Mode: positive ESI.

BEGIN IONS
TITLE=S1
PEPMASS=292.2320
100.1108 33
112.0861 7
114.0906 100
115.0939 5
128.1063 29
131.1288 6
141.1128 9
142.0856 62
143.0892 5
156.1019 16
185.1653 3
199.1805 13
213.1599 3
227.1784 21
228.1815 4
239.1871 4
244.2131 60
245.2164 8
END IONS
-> Ranked ion formulas (unconfirmed): C12H30N5O3+ (score 0.12, explains 82%). Low-mass fragments fit 131.1288 C5H15N4+, 100.1108 C6H14N+. Observed at 296 s.

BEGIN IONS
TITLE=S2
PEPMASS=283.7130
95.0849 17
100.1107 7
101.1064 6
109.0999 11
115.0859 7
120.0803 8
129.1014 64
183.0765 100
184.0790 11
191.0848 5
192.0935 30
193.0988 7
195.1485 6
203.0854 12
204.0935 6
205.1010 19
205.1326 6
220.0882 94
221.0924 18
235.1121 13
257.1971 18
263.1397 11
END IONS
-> No confident match or formula. Observed at 319 s.

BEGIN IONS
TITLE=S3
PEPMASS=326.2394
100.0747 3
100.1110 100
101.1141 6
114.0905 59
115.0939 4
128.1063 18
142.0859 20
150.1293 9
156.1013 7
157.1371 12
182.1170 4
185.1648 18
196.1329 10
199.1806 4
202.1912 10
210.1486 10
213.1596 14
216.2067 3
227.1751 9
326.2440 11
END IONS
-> Ranked ion formulas (unconfirmed): C17H32N3O3+ (score 0.08, explains 84%). Low-mass fragments fit 100.1110 C6H14N+. Observed at 320 s.

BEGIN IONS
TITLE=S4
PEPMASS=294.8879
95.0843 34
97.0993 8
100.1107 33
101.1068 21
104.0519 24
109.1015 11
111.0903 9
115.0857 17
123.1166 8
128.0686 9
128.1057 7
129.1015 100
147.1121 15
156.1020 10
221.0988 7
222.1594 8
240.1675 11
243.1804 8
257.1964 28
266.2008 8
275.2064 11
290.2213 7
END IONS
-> No annotation. Observed at 337 s.

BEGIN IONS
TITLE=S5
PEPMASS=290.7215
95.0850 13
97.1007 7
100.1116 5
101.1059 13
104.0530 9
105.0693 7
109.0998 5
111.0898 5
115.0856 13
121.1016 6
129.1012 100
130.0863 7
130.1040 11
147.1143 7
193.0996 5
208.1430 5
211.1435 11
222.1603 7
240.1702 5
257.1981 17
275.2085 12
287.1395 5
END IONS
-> No confident match or formula. Observed at 338 s.

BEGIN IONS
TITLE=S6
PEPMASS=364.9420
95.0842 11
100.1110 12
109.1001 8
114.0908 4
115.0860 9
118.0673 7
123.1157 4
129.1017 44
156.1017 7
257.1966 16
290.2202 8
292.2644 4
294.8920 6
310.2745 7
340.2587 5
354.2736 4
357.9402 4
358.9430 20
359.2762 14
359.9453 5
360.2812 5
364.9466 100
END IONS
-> Low-mass fragments fit 115.0860 C5H11N2O+, 100.1110 C6H14N+. Observed at 341 s.

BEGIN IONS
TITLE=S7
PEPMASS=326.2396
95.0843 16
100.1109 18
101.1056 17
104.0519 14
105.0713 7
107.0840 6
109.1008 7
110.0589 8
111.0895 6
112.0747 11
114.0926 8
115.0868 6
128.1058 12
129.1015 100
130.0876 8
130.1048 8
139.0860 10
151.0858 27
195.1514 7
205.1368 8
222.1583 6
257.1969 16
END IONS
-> Low-mass fragments fit 115.0868 C5H11N2O+, 101.1056 C5H13N2+, 100.1109 C6H14N+. Observed at 348 s.

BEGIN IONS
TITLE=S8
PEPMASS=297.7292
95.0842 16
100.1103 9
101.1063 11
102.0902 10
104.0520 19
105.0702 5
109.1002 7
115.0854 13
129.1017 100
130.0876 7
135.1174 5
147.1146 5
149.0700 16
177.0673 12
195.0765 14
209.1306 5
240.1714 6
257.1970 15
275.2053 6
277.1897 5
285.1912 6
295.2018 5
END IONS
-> Not annotated. Observed at 349 s.

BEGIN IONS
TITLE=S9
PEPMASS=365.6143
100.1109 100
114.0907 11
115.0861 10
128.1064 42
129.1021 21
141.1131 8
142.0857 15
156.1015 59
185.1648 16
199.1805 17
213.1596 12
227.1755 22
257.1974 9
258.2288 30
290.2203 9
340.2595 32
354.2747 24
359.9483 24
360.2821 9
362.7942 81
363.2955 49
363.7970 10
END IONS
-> Low-mass fragments fit 115.0861 C5H11N2O+, 100.1109 C6H14N+. Observed at 357 s.

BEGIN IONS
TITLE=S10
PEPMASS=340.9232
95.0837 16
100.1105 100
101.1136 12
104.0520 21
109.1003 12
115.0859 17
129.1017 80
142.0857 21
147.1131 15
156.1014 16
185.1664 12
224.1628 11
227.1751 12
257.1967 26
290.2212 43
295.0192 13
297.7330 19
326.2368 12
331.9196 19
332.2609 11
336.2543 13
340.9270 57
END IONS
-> Low-mass fragments fit 115.0859 C5H11N2O+, 100.1105 C6H14N+. Observed at 358 s.

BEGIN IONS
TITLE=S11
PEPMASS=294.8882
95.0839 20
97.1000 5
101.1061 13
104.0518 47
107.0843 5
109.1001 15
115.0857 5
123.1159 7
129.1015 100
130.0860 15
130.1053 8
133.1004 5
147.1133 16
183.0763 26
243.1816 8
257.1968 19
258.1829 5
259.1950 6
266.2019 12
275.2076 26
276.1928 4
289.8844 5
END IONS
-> No confident match or formula. Observed at 359 s.

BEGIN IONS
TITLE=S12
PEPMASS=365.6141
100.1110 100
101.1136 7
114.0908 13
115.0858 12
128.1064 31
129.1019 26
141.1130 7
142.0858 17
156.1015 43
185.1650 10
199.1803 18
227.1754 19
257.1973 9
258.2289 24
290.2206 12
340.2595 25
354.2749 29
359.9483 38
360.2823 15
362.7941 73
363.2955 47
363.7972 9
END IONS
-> Low-mass fragments fit 115.0858 C5H11N2O+, 100.1110 C6H14N+. Observed at 361 s.

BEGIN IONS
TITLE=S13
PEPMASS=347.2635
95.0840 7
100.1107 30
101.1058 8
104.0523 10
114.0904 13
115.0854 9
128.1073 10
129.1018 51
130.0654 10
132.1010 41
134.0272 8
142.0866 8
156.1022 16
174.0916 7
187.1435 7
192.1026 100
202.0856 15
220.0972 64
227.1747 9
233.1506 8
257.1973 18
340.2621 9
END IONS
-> Low-mass fragments fit 115.0854 C5H11N2O+, 101.1058 C5H13N2+, 100.1107 C6H14N+. Observed at 374 s.

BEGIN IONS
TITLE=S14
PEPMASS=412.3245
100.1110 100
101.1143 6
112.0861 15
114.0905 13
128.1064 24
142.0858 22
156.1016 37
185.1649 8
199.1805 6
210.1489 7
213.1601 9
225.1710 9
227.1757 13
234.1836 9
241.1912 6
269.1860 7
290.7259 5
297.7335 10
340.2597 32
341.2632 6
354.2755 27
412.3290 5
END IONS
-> Low-mass fragments fit 100.1110 C6H14N+. Observed at 377 s.

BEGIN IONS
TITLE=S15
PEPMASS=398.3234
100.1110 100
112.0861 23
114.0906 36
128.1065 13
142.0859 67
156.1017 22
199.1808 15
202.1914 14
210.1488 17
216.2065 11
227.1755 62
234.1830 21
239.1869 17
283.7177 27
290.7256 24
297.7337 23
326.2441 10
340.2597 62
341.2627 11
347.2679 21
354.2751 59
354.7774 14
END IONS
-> Ranked ion formulas (unconfirmed): C23H44NO4+ (score 0.47, explains 68%). Low-mass fragments fit 100.1110 C6H14N+. Observed at 379 s.

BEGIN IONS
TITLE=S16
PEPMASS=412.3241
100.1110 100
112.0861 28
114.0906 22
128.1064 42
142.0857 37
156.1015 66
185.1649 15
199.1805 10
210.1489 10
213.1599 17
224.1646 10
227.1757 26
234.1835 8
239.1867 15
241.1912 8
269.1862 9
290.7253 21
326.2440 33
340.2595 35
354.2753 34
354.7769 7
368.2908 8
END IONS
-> Low-mass fragments fit 100.1110 C6H14N+. Observed at 383 s.

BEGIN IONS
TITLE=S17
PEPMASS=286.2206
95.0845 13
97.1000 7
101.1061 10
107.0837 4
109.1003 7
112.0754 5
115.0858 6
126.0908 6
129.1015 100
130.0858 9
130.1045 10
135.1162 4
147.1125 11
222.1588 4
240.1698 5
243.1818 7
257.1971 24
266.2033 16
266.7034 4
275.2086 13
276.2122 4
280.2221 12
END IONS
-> Low-mass fragments fit 115.0858 C5H11N2O+, 101.1061 C5H13N2+, 97.1000 C7H13+. Observed at 384 s.

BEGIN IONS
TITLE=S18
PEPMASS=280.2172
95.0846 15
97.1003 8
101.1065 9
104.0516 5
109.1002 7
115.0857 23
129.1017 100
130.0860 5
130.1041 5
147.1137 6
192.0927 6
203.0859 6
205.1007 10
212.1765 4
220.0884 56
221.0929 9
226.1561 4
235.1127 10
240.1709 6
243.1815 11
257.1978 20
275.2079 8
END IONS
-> Low-mass fragments fit 101.1065 C5H13N2+. Observed at 387 s.

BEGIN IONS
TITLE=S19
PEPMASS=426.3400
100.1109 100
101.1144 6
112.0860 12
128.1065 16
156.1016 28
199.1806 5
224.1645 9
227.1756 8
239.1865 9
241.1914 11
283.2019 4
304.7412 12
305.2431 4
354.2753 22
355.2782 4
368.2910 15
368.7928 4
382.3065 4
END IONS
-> Low-mass fragments fit 100.1109 C6H14N+. Observed at 401 s.

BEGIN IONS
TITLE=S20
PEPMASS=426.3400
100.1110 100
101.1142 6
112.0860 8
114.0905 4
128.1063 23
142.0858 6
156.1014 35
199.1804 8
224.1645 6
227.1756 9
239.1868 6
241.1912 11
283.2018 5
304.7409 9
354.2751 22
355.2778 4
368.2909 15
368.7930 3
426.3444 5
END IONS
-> Low-mass fragments fit 100.1110 C6H14N+. Observed at 404 s.

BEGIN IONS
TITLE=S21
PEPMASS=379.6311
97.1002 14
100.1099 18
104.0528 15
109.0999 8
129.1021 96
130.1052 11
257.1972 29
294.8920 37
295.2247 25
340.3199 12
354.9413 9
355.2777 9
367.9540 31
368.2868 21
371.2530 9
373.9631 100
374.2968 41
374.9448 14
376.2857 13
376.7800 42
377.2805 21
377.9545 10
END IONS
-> Low-mass fragments fit 100.1099 C6H14N+, 97.1002 C7H13+. Observed at 407 s.

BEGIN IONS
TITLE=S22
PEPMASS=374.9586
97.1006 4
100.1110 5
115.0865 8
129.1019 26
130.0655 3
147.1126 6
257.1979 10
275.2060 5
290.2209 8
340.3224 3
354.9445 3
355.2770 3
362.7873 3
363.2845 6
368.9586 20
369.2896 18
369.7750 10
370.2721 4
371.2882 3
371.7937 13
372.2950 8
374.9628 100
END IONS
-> Low-mass fragments fit 115.0865 C5H11N2O+, 100.1110 C6H14N+, 97.1006 C7H13+. Observed at 423 s.

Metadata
Sample origin: Photorhabdus or Xenorhabdus
MS platform: impact
Preparation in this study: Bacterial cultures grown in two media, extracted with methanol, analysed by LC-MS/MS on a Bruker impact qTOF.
Sample: material: bacterial culture extract; extract: methanol; method: Bruker impact qTOF LC-MS/MS
Study: PhotoXeno Thai screen
